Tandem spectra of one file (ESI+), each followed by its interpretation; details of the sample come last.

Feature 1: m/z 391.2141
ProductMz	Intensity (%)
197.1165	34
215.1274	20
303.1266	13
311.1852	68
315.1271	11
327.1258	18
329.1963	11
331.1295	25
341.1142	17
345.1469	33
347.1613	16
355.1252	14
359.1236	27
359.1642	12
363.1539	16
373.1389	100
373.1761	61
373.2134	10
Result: No annotation. tR 195 s.

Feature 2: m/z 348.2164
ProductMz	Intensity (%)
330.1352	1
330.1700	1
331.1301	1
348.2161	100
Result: Tentative composition C20H30NO4+. tR 206 s.

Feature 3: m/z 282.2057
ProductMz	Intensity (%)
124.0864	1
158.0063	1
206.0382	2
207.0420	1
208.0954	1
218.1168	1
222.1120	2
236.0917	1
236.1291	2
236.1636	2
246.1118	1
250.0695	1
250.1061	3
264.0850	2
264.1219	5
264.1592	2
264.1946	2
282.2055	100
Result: Neutral losses: H2O to 264.1946, C2H6O to 236.1636. tR 209 s.

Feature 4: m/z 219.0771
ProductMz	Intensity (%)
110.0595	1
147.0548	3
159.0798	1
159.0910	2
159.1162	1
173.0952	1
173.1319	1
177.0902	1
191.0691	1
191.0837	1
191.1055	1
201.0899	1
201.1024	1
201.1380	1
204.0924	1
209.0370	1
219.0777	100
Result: By mass alone: 159.0910 C10H11N2+, 110.0595 C6H8NO+. Commonly read as 159.0910 (tryptophan immonium), though other structures fit. tR 230 s.

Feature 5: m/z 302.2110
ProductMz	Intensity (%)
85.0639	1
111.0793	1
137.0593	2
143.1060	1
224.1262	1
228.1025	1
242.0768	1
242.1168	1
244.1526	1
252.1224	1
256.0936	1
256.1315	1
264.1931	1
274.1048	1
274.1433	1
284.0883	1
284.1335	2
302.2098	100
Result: Tentative composition C19H28NO2+. tR 244 s.

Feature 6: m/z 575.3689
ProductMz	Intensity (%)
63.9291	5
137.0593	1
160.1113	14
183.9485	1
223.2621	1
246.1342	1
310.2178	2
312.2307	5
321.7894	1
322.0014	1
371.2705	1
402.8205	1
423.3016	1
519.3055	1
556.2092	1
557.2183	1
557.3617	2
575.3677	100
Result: By mass alone: 160.1113 C11H14N+, 137.0593 C8H9O2+. tR 277 s.

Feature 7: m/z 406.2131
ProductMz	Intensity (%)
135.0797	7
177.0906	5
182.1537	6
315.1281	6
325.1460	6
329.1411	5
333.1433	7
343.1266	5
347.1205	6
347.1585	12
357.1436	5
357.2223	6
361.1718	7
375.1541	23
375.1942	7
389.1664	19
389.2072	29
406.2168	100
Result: By mass alone: 135.0797 C9H11O+. tR 285 s.

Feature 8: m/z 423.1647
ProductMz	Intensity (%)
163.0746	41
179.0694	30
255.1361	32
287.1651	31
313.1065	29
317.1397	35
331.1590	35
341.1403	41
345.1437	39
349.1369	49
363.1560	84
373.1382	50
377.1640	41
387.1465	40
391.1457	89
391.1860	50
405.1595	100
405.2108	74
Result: No confident match or formula. tR 287 s.

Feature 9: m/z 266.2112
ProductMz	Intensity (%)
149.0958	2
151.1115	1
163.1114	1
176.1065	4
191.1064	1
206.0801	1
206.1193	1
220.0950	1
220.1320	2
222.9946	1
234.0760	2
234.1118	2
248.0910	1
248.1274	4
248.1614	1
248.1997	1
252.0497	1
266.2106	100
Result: Tentative composition C16H28NO2+. tR 289 s.

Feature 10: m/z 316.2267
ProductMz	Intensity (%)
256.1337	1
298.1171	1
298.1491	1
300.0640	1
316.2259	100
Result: Ion formula C20H30NO2+; adduct and structure open. tR 306 s.

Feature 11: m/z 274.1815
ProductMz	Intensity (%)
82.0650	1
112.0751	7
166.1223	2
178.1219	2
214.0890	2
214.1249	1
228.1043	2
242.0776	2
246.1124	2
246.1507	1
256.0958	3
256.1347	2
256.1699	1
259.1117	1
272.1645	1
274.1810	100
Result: Neutral losses: H2O to 256.1699. By mass alone: 166.1223 C10H16NO+, 112.0751 C6H10NO+, 82.0650 C5H8N+. tR 313 s.

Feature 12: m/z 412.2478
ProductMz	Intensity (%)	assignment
103.0604	1
141.9492	1
148.1119	1	C10H14N+
176.1066	15	C11H14NO+
210.7870	1
256.1409	1
258.1847	1	C17H24NO+
259.1375	1
262.3129	1
273.0471	1
317.1400	1
349.1274	1
349.1658	2
362.1237	1
377.1624	1
380.1689	1
394.2259	1
412.2455	100	C25H34NO4+ (precursor)
Result: Ion C25H34NO4+, likely [M+H]+ of C25H33NO4; structure open. Estimated probability 0.87. tR 318 s.

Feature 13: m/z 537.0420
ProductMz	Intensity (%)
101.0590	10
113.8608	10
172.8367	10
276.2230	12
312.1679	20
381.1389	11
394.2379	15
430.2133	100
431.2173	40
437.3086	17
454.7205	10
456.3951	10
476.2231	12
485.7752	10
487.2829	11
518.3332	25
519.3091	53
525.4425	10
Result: Tentative composition C27H14NaO11+. tR 323 s.

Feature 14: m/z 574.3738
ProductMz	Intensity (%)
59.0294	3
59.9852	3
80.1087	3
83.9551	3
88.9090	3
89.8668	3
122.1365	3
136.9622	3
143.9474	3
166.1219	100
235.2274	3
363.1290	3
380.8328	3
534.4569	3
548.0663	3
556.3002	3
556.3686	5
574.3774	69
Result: By mass alone: 166.1219 C10H16NO+. Tentative formulas, best first: C33H52NO7+ (31% of fragment height). tR 337 s.

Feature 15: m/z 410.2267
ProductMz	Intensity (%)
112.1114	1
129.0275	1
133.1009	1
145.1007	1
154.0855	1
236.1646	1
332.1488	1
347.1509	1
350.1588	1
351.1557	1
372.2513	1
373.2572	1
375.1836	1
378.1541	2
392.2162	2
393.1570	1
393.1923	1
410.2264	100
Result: Neutral losses: H2O to 392.2162. By mass alone: 154.0855 C8H12NO2+, 145.1007 C11H13+, 133.1009 C10H13+, 112.1114 C7H14N+. tR 368 s.

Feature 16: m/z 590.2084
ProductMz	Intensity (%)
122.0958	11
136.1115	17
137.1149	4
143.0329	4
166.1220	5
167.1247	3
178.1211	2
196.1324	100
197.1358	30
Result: By mass alone: 136.1115 C9H14N+, 122.0958 C8H12N+. tR 406 s.

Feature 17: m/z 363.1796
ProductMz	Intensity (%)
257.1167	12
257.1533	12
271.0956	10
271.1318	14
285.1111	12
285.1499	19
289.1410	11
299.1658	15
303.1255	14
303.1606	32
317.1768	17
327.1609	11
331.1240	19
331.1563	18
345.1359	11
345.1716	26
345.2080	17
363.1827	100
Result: No annotation. tR 416 s.

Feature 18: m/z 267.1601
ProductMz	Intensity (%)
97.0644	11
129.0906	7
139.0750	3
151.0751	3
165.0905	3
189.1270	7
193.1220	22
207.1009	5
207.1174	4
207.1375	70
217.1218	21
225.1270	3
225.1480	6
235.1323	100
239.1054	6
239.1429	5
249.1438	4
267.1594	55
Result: Neutral losses: CH4O to 235.1323, C2H4O2 to 207.1375. By mass alone: 129.0906 C7H13O2+, 97.0644 C6H9O+. tR 421 s.

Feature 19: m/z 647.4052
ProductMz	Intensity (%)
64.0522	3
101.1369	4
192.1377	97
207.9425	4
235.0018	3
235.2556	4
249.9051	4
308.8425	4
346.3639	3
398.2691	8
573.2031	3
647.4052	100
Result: Tentative formulas, best first: C39H55N2O6+ (49% of fragment height). tR 430 s.

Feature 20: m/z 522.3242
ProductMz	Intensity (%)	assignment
107.0856	10	C8H11+
126.0214	41	C2H8NO3S+
131.0858	9	C10H11+
133.1016	12
145.1007	22	C11H13+
159.1157	24	C12H15+
208.0981	15
227.1808	11	C14H27S+
241.1962	10
250.1104	34	C10H20NO4S+
253.1943	19	C19H25+
255.2123	10	C16H31S+
269.1914	12	C16H29OS+
281.2272	9
294.1598	26
295.1661	10
379.2983	72	C27H39O+
504.3135	100	C29H46NO4S+ loss of H2O
Result: Ion C29H48NO5S+, likely [M+H-2H2O]+ of C29H51NO7S; structure open. Likely class: Steroids and steroid derivatives. Estimated probability 0.85. tR 444 s.
Structure candidates for C29H51NO7S [M+H-2H2O]+, most likely first: 45% CC(CCCC(C)C1CCC2C3C(O)CC4CC(O)CCC4(C)C3CC(O)C12C)C(=O)NCCS(=O)(=O)O; 55% something else

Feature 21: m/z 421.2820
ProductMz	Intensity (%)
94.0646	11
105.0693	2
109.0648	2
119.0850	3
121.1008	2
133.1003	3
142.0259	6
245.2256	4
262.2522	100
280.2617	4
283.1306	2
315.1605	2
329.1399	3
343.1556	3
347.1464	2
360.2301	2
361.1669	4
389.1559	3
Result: By mass alone: 94.0646 C6H8N+. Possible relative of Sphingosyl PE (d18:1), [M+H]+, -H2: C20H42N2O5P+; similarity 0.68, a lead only. tR 455 s.

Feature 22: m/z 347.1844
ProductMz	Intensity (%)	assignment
213.1260	8	C15H17O+
227.1066	8	C15H15O2+
229.1210	10	C15H17O2+
255.1004	9
255.1379	10
269.1166	9	C17H17O3+ loss of C3H10O2
269.1526	13	C18H21O2+ loss of C2H6O3
273.1476	10	C17H21O3+ loss of C3H6O2
283.1680	9	C19H23O2+ loss of CH2O2 + H2O
287.1260	21	C17H19O4+ loss of C3H8O
287.1626	22	C18H23O3+ loss of C2H4O2
301.1433	8
301.1788	14	C19H25O3+ loss of CH2O2
311.1634	8	C20H23O3+ loss of 2 H2O
315.1227	16
315.1591	14
329.1743	24
347.1850	100	C20H27O5+ (precursor)
Result: Ion formula C20H27O5+; adduct and structure open. Estimated probability 0.99. tR 463 s.

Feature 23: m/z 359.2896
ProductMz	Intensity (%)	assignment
199.1108	4
226.2157	100	C14H28NO+
239.1423	3
253.1576	3
267.1371	4
271.1312	3
281.1529	7
285.1473	5
299.1268	7
299.1630	14
309.1475	4
313.1788	5
327.1221	3
327.1579	7
341.1376	3
341.1737	7
341.2110	4
359.2885	3	C19H39N2O4+ (precursor)
Result: Ion C19H39N2O4+, likely [M+H]+ of C19H38N2O4; structure open. Estimated probability 0.75. tR 474 s.
Structure candidates for C19H38N2O4 [M+H]+, most likely first: 15% CCCCCCCCCCCC(=O)NCCN(CCO)CCC(=O)O; 3% CCCCCCCCCCCC(=O)NCCN(CCO)C(C)C(=O)O; 82% something else

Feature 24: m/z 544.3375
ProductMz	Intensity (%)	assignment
84.0549	6	C3H6N3+
95.0849	2
96.0800	2
112.1113	4
121.1007	2
123.0798	2
133.1006	2
145.1001	2
161.0951	3
169.0852	2
201.0903	2
205.0844	2
247.0953	2
424.2963	7
484.3152	100	C28H42N3O4+ loss of C2H4O2
512.3043	3
526.2905	8
544.3356	62	C30H46N3O6+ (precursor)
Result: Tentative composition C30H46N3O6+. Estimated probability 0.61. tR 477 s.

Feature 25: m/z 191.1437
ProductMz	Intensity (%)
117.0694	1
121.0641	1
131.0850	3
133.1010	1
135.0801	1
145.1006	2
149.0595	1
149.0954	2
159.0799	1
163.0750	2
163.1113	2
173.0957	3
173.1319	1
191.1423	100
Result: Neutral losses: C2H4 to 163.1113, C3H6 to 149.0954, C2H6O to 145.1006, C4H8 to 135.0801. By mass alone: 173.1319 C13H17+, 163.1113 C11H15O+, 149.0954 C10H13O+, 145.1006 C11H13+, 135.0801 C9H11O+, 133.1010 C10H13+, 131.0850 C10H11+, 121.0641 C8H9O+, 117.0694 C9H9+. tR 495 s.

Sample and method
Source given for the study: environmental samples
Mass spectrometer: LTQ Orbitrap Elite
Extract: PPL solid-phase extraction
Setting: coastal pier, diel sampling
Material: seawater dissolved organic matter
Method: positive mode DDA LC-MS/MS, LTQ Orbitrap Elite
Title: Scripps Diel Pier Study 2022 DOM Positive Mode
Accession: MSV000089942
